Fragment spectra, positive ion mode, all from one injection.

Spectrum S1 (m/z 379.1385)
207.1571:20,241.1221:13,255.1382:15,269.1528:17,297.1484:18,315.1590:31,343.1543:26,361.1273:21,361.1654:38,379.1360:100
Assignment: Neutral losses: H2O to 361.1273. No formula scored well. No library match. tR 339 s.

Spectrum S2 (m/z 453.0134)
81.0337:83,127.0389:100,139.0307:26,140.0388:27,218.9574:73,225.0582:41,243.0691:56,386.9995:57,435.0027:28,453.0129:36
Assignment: Neutral losses: H2O to 435.0027. By mass alone: 127.0389 C6H7O3+, 81.0337 C5H5O+. No formula scored well. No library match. tR 337 s.

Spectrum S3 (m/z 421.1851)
109.0650:12 C7H9O+,297.1481:12 C19H21O3+ (loss of C3H8O5),311.1642:12 C20H23O3+ (loss of C2H6O5),315.1592:12 C19H23O4+ (loss of C3H6O4),339.1592:14 C21H23O4+ (loss of CH6O4),357.1696:22 C21H25O5+ (loss of CH2O2 + H2O),385.1635:17,403.1361:11,403.1780:25,421.1863:100 C22H29O8+ precursor
Assignment: Likely formula C22H28O8 ([M+H]+, ion C22H29O8+). tR 355 s.

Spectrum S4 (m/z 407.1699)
297.1484:12 C19H21O3+ (loss of C2H6O5),301.1430:10 C18H21O4+ (loss of C3H6O4),325.1430:10 C20H21O4+ (loss of CH6O4),343.1538:18 C20H23O5+ (loss of CH2O2 + H2O),361.1649:11 C20H25O6+ (loss of CH2O2),371.1452:14,371.1914:10,389.1572:26,389.2050:9,407.1682:100 C21H27O8+ precursor
Assignment: Likely formula C21H26O8 ([M+H]+, ion C21H27O8+). tR 351 s.

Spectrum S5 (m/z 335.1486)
229.1222:17 C15H17O2+ (loss of C3H6O4),243.1382:22 C16H19O2+ (loss of C2H4O4),257.1263:18,271.1328:24 C17H19O3+ (loss of CH2O2 + H2O),285.1232:33,289.1438:27 C17H21O4+ (loss of CH2O2),303.1337:18,317.1386:35 C18H21O5+ (loss of H2O),317.1754:17,335.1475:100 C18H23O6+ precursor
Assignment: Likely formula C18H22O6 ([M+H]+, ion C18H23O6+). tR 355 s.

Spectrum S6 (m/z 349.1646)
197.1325:14 C15H17+ (loss of C4H8O6),219.0653:21 C12H11O4+ (loss of C7H14O2),243.1383:15 C16H19O2+ (loss of C3H6O4),257.1535:19 C17H21O2+ (loss of C2H4O4),285.1494:32 C18H21O3+ (loss of CH2O2 + H2O),303.1603:27,313.1444:18 C19H21O4+ (loss of 2 H2O),331.1551:41 C19H23O5+ (loss of H2O),331.1917:14,349.1649:100 C19H25O6+ precursor
Assignment: Likely formula C19H24O6 ([M+H]+, ion C19H25O6+). tR 364 s.

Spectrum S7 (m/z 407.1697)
89.0598:9 C4H9O2+,297.1487:12 C19H21O3+ (loss of C2H6O5),315.1593:10 C19H23O4+ (loss of C2H4O4),325.1430:10 C20H21O4+ (loss of CH6O4),343.1539:17 C20H23O5+ (loss of CH2O2 + H2O),343.1918:10,361.1643:13 C20H25O6+ (loss of CH2O2),371.1465:12,389.1569:30,407.1689:100 C21H27O8+ precursor
Assignment: Likely formula C21H26O8 ([M+H]+, ion C21H27O8+). tR 357 s.

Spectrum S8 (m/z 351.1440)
241.1225:18 C16H17O2+ (loss of C2H6O5),287.1279:25 C17H19O4+ (loss of CH2O2 + H2O),287.1643:20,289.1433:18 C17H21O4+ (loss of CH2O3),305.1384:27 C17H21O5+ (loss of CH2O2),315.1223:18 C18H19O5+ (loss of 2 H2O),315.1591:19,333.1339:36 C18H21O6+ (loss of H2O),333.1700:27,351.1427:100 C18H23O7+ precursor
Assignment: Likely formula C18H22O7 ([M+H]+, ion C18H23O7+). tR 342 s.

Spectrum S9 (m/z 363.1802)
271.1331:17 C17H19O3+ (loss of C3H8O3),281.1535:17 C19H21O2+ (loss of CH6O4),299.1280:19 C18H19O4+ (loss of C2H8O2),299.1642:29 C19H23O3+ (loss of CH2O2 + H2O),317.1383:26 C18H21O5+ (loss of C2H6O),317.1755:20 C19H25O4+ (loss of CH2O2),327.1593:25 C20H23O4+ (loss of 2 H2O),345.1325:32,345.1703:43 C20H25O5+ (loss of H2O),363.1803:100 C20H27O6+ precursor
Assignment: Likely formula C20H26O6 ([M+H]+, ion C20H27O6+). tR 352 s.

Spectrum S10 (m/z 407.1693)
283.1325:12 C18H19O3+ (loss of C3H8O5),297.1481:15 C19H21O3+ (loss of C2H6O5),301.1432:12 C18H21O4+ (loss of C3H6O4),329.1387:11 C19H21O5+ (loss of C2H6O3),343.1540:23 C20H23O5+ (loss of CH2O2 + H2O),361.1646:15 C20H25O6+ (loss of CH2O2),371.1476:12,389.1563:27,389.2051:13,407.1686:100 C21H27O8+ precursor
Assignment: Likely formula C21H26O8 ([M+H]+, ion C21H27O8+). tR 363 s.

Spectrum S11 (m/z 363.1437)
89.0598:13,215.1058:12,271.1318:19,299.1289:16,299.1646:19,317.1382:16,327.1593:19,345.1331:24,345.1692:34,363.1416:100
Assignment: Neutral losses: H2O to 345.1331, CH2O2 to 317.1382. By mass alone: 89.0598 C4H9O2+. Often a marker: 89.0598 (polyethylene glycol unit); isomers are possible. No formula scored well. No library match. tR 347 s.

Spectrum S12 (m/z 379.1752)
255.1386:21 C17H19O2+ (loss of C3H8O5),269.1531:23 C18H21O2+ (loss of C2H6O5),297.1485:28 C19H21O3+ (loss of CH6O4),315.1231:21 C18H19O5+ (loss of C2H8O2),315.1596:36 C19H23O4+ (loss of CH2O2 + H2O),333.1702:23 C19H25O5+ (loss of CH2O2),343.1547:29 C20H23O5+ (loss of 2 H2O),361.1269:26,361.1662:47,379.1752:100 C20H27O7+ precursor
Assignment: Likely formula C20H26O7 ([M+H]+, ion C20H27O7+). tR 338 s.

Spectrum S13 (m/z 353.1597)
215.1069:31 C14H15O2+ (loss of C4H10O5),229.1221:45 C15H17O2+ (loss of C3H8O5),243.1384:47 C16H19O2+ (loss of C2H6O5),271.1332:41 C17H19O3+ (loss of CH6O4),275.1278:40 C16H19O4+ (loss of C2H6O3),289.1437:74 C17H21O4+ (loss of CH2O2 + H2O),307.1541:47 C17H23O5+ (loss of CH2O2),317.1384:61 C18H21O5+ (loss of 2 H2O),335.1478:75,353.1579:100 C18H25O7+ precursor
Assignment: Likely formula C18H24O7 ([M+H]+, ion C18H25O7+). tR 363 s.

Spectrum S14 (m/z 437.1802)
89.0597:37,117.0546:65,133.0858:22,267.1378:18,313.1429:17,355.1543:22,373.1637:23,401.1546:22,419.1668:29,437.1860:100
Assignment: Neutral losses: CH2O2 + H2O to 373.1637. By mass alone: 133.0858 C6H13O3+, 117.0546 C5H9O3+, 89.0597 C4H9O2+. Often a marker: 133.0858 (polyethylene glycol unit), 89.0597 (polyethylene glycol unit); isomers are possible. No formula scored well. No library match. tR 347 s.

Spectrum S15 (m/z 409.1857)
285.1484:23 C18H21O3+ (loss of C3H8O5),299.1642:22 C19H23O3+ (loss of C2H6O5),313.1431:25 C19H21O4+ (loss of C2H8O4),327.1589:32 C20H23O4+ (loss of CH6O4),331.0441:31,331.1547:21 C19H23O5+ (loss of C2H6O3),345.1697:35 C20H25O5+ (loss of CH2O2 + H2O),373.1641:30 C21H25O6+ (loss of 2 H2O),391.1772:40,409.1848:100 C21H29O8+ precursor
Assignment: Likely formula C21H28O8 ([M+H]+, ion C21H29O8+). Likely class: Prenol lipids. tR 362 s.
Structure candidates for C21H28O8 [M+H]+, most likely first: COC1=CC(=O)C2CC3OC(=O)CC4C(C)(O)C(OC)C(O)C(C2(C)C1=O)C34C: 0.06 | COC1=C(C)C2(O)CC(=O)OC3CC4C(C)C(O)C(O)C(=O)C4(C)C(C1=O)C32C (in silico): 0.05 | not listed: 0.89

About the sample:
Source given for the study: environmental samples
Mass spectrometer: Q Exactive
Study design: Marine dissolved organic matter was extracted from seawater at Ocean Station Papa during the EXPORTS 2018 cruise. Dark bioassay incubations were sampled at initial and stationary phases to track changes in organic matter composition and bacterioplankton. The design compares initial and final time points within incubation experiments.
Run details: extract: PPL solid-phase extraction, methanol eluate; time: initial; setting: dark incubation experiment; material: seawater dissolved organic matter extract
Dataset: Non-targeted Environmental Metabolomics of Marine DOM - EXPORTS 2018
